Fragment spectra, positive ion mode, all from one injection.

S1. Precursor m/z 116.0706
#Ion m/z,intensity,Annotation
55.0548,5,C4H7+ (CH3NO2 lost)
56.0499,7,C3H6N+ (C2H4O2 lost)
58.0656,5,C3H8N+ (C2H2O2 lost)
59.0369,9,
59.0607,5,
60.0448,9,C2H6NO+ (C3H4O lost)
67.0295,3,
70.0654,100,C4H8N+ pyrrolinium (proline/pyrrolidine immonium)
71.0613,3,
71.0693,6,
72.0452,2,
72.0810,38,C4H10N+ (CO2 lost)
73.0399,2,
73.0762,10,
74.0602,3,
74.0966,6,
75.0554,15,
76.0401,3,
77.0135,5,
85.0397,2,
98.0964,9,
100.0392,6,C4H6NO2+ (CH4 lost)
100.0756,3,
100.1120,11,
116.0707,13,C5H10NO2+ precursor
Result: [M+H]+ of C5H9NO2, probably Proline, O=C(O)C1CCCN1. Class: Carboxylic acids and derivatives. (p = 0.71). RT 5.9 min.
Candidates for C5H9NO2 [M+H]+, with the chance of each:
- Proline, O=C(O)C1CCCN1: 0.71
- 2-(prop-1-enylamino)acetic acid, CC=CNCC(=O)O: 0.05
- none of these: 0.24

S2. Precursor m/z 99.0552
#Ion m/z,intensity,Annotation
54.0343,6,C3H4N+ (CH3NO lost)
55.0421,5,
55.0547,5,
56.0499,34,C3H6N+ (HNCO lost)
57.0451,20,C2H5N2+ (C2H2O lost)
58.0291,15,C2H4NO+ (C2H3N lost)
58.0530,29,
58.0655,13,
59.0608,21,
60.0448,3,C2H6NO+ (C2HN lost)
69.0449,2,
70.0653,3,
71.0606,5,C3H7N2+ (CO lost)
72.0446,76,C3H6NO+ (HCN lost)
72.0684,28,
72.0809,4,
73.0479,4,
81.0448,15,C4H5N2+ (H2O lost)
82.0652,35,
83.0240,2,
83.0605,2,
83.0685,2,
83.0855,3,
85.0397,20,C3H5N2O+ (CH2 lost)
99.0553,100,C4H7N2O+ precursor
Result: Likely formula C4H6N2O ([M+H]+, ion C4H7N2O+). (p = 0.90). RT 6.0 min.

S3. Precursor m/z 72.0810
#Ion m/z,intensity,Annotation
54.0343,3,
55.0183,3,
55.0547,19,C4H7+ (NH3 lost)
56.0499,13,C3H6N+ (CH4 lost)
57.0577,7,
58.0295,1,
70.0659,1,
72.0810,100,C4H10N+ precursor
Result: Likely formula C4H9N ([M+H]+, ion C4H10N+). (p = 0.91). RT 5.9 min.
Candidates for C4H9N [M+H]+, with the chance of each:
- Pyrrolidine, C1CCNC1: 0.26
- 3-Buten-1-amine, C=CCCN: 0.08
- cyclopropyl(methanidyl)azanium, [CH2-][NH2+]C1CC1: 0.03
- none of these: 0.63

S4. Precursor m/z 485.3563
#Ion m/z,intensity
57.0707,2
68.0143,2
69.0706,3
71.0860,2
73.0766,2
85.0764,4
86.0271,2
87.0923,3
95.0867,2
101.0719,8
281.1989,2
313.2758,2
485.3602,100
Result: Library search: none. Candidate ion formulas, none certain: C26H49N2O6+, score 0.13. Fragments with one fitting formula: 101.0719 C4H9N2O+, 95.0867 C7H11+, 87.0923 C4H11N2+, 85.0764 C4H9N2+, 73.0766 C3H9N2+, 71.0860 C5H11+, 69.0706 C5H9+, 68.0143 C3H2NO+, 57.0707 C4H9+. RT 5.9 min.

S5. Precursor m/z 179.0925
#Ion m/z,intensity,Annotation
68.0498,5,C4H6N+
69.0450,2,
70.0654,2,
81.0448,3,
95.0603,25,C5H7N2+ (C3H4N2O lost)
96.0555,5,C4H6N3+ (C4H5NO lost)
97.0760,4,
110.0714,6,C5H8N3+ (C3H3NO lost)
111.0915,2,
111.9684,4,
112.0870,4,
116.9719,5,
120.0557,6,C6H6N3+ (C2H5NO lost)
122.0713,3,
129.9790,2,
136.0871,5,C7H10N3+ (HNCO lost)
137.0823,100,C6H9N4+ (C2H2O lost)
138.0864,7,
138.1022,5,
139.0977,4,
161.0821,3,
179.0928,16,C8H11N4O+ precursor
Result: Likely formula C8H10N4O ([M+H]+, ion C8H11N4O+). (p = 0.85). RT 5.9 min.

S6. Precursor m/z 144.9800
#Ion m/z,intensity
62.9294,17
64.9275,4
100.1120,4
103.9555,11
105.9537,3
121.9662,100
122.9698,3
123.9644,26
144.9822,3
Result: Likely inorganic or metal-containing ion. (p = 0.80). RT 5.9 min.

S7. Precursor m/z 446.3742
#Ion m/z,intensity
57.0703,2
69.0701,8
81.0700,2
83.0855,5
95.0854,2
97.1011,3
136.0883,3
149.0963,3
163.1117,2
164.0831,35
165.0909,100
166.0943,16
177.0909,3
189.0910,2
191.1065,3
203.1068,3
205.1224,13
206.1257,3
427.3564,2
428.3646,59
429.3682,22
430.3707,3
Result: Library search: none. Candidate ion formulas, none certain: C27H48N3O2+, score 0.90. The first would be C27H47N3O2 as [M+H]+. If C27H48N3O2+: main product ions: 428.3646 C27H46N3O+, 205.1224 C13H17O2+, 165.0909 C10H13O2+, 83.0855 C6H11+, 69.0701 C5H9+. Mass differences fit H2O to 428.3646. RT 5.9 min.

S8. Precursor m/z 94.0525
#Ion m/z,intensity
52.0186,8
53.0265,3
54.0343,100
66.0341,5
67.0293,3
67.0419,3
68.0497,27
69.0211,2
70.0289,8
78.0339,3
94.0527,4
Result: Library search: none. Formula: undetermined. Fragments with one fitting formula: 66.0341 C4H4N+, 54.0343 C3H4N+, 52.0186 C3H2N+. RT 5.9 min.

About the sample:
Sample origin: Mus musculus
Instrument: Q Exactive
Method: RPLC positive mode Q Exactive
Time: age 12.5 weeks
Medium: high-fat diet
Genotype: Ldlr knockout
Material: feces
Health: healthy
Treatment: air (control)
Project: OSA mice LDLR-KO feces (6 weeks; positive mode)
